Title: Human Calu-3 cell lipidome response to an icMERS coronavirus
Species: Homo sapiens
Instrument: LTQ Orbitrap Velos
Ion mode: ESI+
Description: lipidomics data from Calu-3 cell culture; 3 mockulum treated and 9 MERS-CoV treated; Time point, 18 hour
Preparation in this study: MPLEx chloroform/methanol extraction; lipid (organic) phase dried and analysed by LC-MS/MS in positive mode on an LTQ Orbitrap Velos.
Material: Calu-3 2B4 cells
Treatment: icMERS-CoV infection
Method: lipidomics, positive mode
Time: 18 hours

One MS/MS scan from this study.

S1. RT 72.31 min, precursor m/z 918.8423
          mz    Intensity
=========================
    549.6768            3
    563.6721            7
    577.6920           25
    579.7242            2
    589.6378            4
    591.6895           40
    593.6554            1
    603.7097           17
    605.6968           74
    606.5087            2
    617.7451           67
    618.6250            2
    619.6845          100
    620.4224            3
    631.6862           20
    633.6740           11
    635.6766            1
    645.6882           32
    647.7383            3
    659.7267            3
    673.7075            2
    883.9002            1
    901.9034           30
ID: Tentative composition C58H112NO6+.
